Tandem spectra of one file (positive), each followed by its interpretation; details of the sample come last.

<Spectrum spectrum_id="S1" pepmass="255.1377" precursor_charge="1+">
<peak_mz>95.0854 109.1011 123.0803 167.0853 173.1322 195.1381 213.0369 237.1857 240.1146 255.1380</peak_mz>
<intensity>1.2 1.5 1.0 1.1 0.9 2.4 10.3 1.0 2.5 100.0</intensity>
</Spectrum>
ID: Likely formula C17H18O2 ([M+H]+, ion C17H19O2+). Elutes at 651 s.

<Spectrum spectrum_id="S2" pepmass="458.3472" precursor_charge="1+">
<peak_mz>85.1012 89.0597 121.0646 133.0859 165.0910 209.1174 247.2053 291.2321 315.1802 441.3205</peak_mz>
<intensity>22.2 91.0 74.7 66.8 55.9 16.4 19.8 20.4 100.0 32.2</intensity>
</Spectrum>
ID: [M+NH4]+ of C25H44O6; a weak lead is CCCCCCCCCc1ccc(OCCOCCOCCOCCOCCO)cc1 or something close to it. Class: Benzene and substituted derivatives. Elutes at 644 s.
Annotated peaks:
85.1012 C6H13+
121.0646 C8H9O+
165.0910 C10H13O2+
209.1174 C12H17O3+
247.2053 C17H27O+
315.1802 C16H27O6+ loss of C9H21N
441.3205 C25H45O6+ loss of NH3
Candidates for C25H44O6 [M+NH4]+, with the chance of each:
28% CCCCCCC(C)(C)c1ccc(OCCOCCOCCOCCOCCO)cc1
14% CCCCCCCCCc1ccc(OCCOCCOCCOCCOCCO)cc1
58% not listed

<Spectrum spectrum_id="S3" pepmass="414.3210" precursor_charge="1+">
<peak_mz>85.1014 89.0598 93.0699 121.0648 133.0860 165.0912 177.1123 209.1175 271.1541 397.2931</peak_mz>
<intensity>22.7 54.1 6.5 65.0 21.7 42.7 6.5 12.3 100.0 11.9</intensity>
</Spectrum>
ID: Likely formula C23H40O5 ([M+NH4]+, ion C23H44NO5+). Elutes at 645 s.
Annotated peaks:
85.1014 C6H13+
93.0699 C7H9+
121.0648 C8H9O+
165.0912 C10H13O2+
209.1175 C12H17O3+
271.1541 C14H23O5+ loss of C9H21N
Candidates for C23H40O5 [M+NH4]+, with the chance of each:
30% CCCCCCC(C)(C)c1ccc(OCCOCCOCCOCCO)cc1
70% not listed

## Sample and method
Source given for the study: environmental samples
Mass spectrometer: Q Exactive
Study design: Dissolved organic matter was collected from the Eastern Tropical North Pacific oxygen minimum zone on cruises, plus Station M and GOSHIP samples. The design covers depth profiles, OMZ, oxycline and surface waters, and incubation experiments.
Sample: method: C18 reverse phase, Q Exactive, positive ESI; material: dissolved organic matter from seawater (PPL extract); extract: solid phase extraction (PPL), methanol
Dataset: Lab ETNP 2017 and 2018
